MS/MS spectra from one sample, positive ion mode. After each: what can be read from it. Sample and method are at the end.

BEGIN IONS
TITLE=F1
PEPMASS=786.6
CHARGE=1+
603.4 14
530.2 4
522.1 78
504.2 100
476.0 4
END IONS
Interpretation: Tentative composition C44H85NO8P+. This scan alone may not settle the call. Retention 25.7 min.

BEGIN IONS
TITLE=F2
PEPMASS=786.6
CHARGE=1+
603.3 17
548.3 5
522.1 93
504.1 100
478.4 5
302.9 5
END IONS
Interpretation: Tentative composition C44H85NO8P+. Retention 25.8 min.

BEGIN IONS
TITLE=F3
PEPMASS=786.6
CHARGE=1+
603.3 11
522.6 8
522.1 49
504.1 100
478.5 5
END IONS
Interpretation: Tentative composition C44H85NO8P+. This scan alone may not settle the call. Retention 25.8 min.

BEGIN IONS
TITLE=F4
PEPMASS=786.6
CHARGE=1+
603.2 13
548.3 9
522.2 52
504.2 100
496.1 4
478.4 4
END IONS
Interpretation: Tentative composition C44H85NO8P+. This scan alone may not settle the call. Retention 25.9 min.

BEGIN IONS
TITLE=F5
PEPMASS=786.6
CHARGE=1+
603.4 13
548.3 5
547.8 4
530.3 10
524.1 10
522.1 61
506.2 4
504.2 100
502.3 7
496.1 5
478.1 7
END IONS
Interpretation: Tentative composition C44H85NO8P+. This scan alone may not settle the call. Retention 25.9 min.

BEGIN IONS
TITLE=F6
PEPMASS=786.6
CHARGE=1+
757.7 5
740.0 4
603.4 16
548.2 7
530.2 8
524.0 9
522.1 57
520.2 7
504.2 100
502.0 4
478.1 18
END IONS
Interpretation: Tentative composition C44H85NO8P+. This scan alone may not settle the call. Retention 26.0 min.

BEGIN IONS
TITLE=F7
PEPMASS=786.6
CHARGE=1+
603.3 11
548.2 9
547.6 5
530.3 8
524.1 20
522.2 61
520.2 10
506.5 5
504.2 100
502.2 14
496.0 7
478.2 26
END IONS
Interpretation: Tentative composition C44H85NO8P+. Retention 26.0 min.

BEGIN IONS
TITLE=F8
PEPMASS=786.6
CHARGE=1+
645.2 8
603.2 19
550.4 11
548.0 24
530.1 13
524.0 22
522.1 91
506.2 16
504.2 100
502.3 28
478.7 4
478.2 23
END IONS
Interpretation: Tentative composition C44H85NO8P+. This scan alone may not settle the call. Retention 26.0 min.

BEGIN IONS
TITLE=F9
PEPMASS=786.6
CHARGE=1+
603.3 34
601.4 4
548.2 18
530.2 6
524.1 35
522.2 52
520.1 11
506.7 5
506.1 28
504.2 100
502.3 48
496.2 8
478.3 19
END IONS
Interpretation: Tentative composition C44H85NO8P+. Retention 26.1 min.

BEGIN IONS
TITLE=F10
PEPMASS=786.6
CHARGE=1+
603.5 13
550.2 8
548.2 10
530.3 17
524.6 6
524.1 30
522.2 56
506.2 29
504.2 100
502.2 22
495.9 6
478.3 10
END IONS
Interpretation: Tentative composition C44H85NO8P+. Retention 26.2 min.

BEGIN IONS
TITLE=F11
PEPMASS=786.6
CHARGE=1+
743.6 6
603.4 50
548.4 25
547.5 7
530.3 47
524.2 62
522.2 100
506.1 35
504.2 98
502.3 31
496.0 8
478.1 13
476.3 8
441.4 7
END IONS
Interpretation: Peaks explained: 603.4 C32H60O8P+, 548.4 C29H59NO6P+, 441.4 C31H53O+. Tentative composition C44H85NO8P+. Retention 26.2 min.

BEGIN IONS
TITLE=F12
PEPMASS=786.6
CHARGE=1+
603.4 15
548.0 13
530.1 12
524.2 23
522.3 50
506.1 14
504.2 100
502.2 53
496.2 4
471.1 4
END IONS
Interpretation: Tentative composition C44H85NO8P+. Retention 26.2 min.

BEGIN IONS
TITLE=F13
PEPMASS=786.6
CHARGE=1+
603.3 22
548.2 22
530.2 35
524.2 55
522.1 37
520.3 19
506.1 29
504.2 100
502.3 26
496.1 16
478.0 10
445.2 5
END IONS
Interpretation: Tentative composition C44H85NO8P+. Retention 26.2 min.

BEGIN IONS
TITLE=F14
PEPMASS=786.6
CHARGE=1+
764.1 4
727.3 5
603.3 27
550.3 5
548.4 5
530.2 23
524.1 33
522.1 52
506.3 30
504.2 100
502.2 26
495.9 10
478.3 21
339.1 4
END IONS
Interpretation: Tentative composition C44H85NO8P+. Retention 26.3 min.

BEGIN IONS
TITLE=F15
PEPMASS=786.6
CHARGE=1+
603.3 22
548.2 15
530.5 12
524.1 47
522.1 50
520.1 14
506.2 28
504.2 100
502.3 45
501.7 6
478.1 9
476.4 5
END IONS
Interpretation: Assigned ions: 530.5 C32H68NO4+, 502.3 C23H53NO8P+. Tentative composition C44H85NO8P+. Retention 26.3 min.

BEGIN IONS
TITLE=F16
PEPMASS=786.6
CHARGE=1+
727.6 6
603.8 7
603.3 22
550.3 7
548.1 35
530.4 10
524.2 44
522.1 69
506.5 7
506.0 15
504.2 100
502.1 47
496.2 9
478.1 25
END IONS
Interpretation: Tentative composition C44H85NO8P+. Retention 26.4 min.

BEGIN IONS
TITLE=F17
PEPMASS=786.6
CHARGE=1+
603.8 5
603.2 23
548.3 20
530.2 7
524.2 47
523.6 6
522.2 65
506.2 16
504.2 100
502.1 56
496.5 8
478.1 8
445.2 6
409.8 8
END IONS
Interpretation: Tentative composition C44H85NO8P+. Retention 26.4 min.

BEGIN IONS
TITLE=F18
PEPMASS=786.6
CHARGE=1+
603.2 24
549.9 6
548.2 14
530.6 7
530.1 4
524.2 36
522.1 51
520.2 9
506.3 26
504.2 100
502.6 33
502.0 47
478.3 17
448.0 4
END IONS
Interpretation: Tentative composition C44H85NO8P+. Retention 26.5 min.

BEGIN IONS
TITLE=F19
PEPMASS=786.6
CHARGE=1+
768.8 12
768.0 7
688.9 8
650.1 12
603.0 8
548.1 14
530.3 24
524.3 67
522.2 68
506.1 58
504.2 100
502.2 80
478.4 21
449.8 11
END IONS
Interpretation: Tentative composition C44H85NO8P+. Retention 26.5 min.

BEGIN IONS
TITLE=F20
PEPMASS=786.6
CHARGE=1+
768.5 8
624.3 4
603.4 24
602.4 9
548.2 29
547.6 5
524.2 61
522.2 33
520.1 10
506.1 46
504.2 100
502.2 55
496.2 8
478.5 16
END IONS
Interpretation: Tentative composition C44H85NO8P+. Retention 26.6 min.

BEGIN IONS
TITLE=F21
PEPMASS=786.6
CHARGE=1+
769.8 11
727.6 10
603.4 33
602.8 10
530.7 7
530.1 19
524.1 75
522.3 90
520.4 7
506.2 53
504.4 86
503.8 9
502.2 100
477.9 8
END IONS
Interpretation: Tentative composition C44H85NO8P+. Retention 26.6 min.

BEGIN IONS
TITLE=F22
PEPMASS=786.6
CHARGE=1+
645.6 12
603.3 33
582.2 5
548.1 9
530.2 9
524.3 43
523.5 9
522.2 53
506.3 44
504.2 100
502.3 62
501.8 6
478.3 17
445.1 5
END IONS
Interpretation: Tentative composition C44H85NO8P+. Retention 26.6 min.

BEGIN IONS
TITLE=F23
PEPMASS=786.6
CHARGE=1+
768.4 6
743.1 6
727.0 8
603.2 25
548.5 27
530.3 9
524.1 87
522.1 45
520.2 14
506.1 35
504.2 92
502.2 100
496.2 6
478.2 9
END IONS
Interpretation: Tentative composition C44H85NO8P+. Retention 26.7 min.

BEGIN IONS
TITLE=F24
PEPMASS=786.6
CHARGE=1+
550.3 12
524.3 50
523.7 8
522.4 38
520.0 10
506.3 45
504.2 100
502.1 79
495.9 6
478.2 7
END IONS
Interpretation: Tentative composition C44H85NO8P+. Retention 26.7 min.

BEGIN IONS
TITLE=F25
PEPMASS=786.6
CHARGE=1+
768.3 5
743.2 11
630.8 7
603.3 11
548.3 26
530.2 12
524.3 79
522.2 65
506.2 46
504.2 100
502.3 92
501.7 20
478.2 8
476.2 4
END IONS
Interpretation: Tentative composition C44H85NO8P+. Retention 26.8 min.

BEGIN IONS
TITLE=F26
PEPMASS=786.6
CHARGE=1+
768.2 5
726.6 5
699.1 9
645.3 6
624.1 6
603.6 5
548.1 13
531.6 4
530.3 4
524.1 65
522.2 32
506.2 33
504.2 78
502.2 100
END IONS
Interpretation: Tentative composition C44H85NO8P+. Retention 26.8 min.

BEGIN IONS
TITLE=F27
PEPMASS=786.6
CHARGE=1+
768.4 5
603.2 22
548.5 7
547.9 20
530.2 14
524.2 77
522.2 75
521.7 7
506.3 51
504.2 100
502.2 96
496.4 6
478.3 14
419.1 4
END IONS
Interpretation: Fragments: 548.5 C35H66NO3+, 496.4 C28H51NO4P+, 478.3 C24H49NO6P+. Tentative composition C44H85NO8P+. Retention 26.8 min.

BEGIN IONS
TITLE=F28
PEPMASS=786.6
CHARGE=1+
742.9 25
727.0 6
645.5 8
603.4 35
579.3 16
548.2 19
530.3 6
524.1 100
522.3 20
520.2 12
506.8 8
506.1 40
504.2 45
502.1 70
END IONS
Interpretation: Tentative composition C44H85NO8P+. Retention 26.8 min.

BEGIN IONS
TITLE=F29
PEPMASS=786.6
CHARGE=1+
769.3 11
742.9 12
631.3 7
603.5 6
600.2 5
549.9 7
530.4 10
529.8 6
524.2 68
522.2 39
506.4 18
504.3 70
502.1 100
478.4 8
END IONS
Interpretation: Tentative composition C44H85NO8P+. This scan alone may not settle the call. Retention 26.9 min.

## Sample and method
Sample origin: Homo sapiens
Preparation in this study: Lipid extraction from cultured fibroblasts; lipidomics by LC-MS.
Treatment: mock infection
Material: fibroblast cells
Genotype: PEX3 knockdown
Study: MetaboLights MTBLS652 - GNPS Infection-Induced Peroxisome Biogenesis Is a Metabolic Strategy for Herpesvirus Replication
